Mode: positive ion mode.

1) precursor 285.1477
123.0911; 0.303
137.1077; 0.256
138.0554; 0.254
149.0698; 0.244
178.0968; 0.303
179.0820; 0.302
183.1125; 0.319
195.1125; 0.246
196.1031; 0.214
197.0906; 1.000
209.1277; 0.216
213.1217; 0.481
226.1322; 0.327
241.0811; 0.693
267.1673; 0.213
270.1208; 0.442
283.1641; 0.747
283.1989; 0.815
Small ions: 137.1077 C8H13N2+. Eluted at 0.8 min.

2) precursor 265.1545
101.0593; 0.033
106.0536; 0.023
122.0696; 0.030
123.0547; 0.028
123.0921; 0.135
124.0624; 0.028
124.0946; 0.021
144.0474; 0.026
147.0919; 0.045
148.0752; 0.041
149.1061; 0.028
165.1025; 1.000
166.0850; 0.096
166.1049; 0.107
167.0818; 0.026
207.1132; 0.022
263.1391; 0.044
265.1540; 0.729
Ion C14H21N2O3+, likely [M+H]+ of C14H20N2O3; structure open. A better scan would help confirm this. (p = 0.71). Eluted at 0.8 min.
Annotated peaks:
  123.0921 = C7H11N2+
  147.0919 = C9H11N2+
  148.0752 = C9H10NO+
  165.1025 = C9H13N2O+
  166.0850 = C9H12NO2+ (loss of C5H9NO)
  265.1540 = C14H21N2O3+ precursor

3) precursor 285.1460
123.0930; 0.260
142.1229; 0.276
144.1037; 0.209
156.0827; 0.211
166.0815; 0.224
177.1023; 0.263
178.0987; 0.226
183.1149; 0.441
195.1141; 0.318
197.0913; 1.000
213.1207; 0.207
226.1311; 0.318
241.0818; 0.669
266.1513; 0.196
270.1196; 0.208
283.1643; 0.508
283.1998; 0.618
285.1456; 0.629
Tentative composition C13H21N2O5+. A better scan would help confirm this. Eluted at 0.8 min.

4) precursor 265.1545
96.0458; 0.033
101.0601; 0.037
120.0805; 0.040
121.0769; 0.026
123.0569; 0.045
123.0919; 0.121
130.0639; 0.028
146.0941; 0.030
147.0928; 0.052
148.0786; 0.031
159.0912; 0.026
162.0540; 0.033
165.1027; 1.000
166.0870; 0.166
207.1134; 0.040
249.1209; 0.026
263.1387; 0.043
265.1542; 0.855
Ion C14H21N2O3+, likely [M+H]+ of C14H20N2O3; structure open. (p = 0.77). Eluted at 0.8 min.
Annotated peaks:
  123.0919 = C7H11N2+
  147.0928 = C9H11N2+
  165.1027 = C9H13N2O+
  166.0870 = C9H12NO2+ (loss of C5H9NO)
  207.1134 = C11H15N2O2+ (loss of C3H6O)
  265.1542 = C14H21N2O3+ precursor

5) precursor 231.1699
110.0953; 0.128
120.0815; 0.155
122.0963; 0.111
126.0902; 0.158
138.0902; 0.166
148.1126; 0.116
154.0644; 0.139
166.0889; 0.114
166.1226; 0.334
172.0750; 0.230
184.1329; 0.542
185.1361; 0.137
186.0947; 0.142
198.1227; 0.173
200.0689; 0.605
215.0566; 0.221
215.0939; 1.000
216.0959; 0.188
Unknown. Eluted at 0.8 min.

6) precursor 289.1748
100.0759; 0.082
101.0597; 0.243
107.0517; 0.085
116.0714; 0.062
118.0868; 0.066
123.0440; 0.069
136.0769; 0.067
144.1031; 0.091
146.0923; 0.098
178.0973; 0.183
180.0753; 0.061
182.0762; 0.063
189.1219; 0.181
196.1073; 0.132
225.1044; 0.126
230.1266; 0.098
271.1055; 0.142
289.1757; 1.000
Small ions: 144.1031 C7H14NO2+, 118.0868 C5H12NO2+, 116.0714 C5H10NO2+. Eluted at 0.8 min.

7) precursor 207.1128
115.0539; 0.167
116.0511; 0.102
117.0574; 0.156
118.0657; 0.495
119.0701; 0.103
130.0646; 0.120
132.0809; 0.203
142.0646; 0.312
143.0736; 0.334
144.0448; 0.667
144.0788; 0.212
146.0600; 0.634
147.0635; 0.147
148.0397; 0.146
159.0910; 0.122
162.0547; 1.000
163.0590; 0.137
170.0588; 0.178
Ion C11H15N2O2+, likely [M+H]+ of C11H14N2O2; structure open. (p = 0.75). Eluted at 0.8 min.
Annotated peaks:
  115.0539 = C9H7+ (loss of C2H8N2O2)
  117.0574 = C8H7N+•
  118.0657 = C8H8N+ (loss of C3H7NO2)
  130.0646 = C9H8N+ (loss of C2H7NO2)
  132.0809 = C9H10N+ (loss of C2H5NO2)
  142.0646 = C10H8N+ (loss of CH7NO2)
  143.0736 = C10H9N+•
  144.0448 = C9H6NO+ (loss of C2H9NO)
  146.0600 = C9H8NO+ (loss of C2H7NO)
  148.0397 = C8H6NO2+ (loss of C3H9N)
  159.0910 = C10H11N2+ (loss of CH4O2)
  162.0547 = C9H8NO2+ (loss of C2H7N)

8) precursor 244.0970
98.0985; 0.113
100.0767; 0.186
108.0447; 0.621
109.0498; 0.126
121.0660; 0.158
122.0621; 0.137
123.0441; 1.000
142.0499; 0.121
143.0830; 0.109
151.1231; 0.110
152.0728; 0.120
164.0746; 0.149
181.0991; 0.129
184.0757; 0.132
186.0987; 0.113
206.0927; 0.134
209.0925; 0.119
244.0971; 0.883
Tentative composition C14H14NO3+. (p = 0.59). Eluted at 0.7 min.
Annotated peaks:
  108.0447 = C6H6NO+
  121.0660 = C8H9O+
  123.0441 = C7H7O2+
  142.0499 = C6H8NO3+
  184.0757 = C12H10NO+ (loss of C2H4O2)
  244.0971 = C14H14NO3+ precursor
Possible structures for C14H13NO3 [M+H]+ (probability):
  methyl 4-(4-aminophenoxy)benzoate, COC(=O)c1ccc(Oc2ccc(N)cc2)cc1: 14%
  something else: 86%

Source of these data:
Organism or sample type: Homo sapiens
Acquired on: maXis
Study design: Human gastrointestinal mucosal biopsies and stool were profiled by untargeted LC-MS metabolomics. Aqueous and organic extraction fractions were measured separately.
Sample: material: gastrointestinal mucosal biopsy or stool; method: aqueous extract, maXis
Study: Human dataset
Tags: Human, Gastrointestinal tract
MassIVE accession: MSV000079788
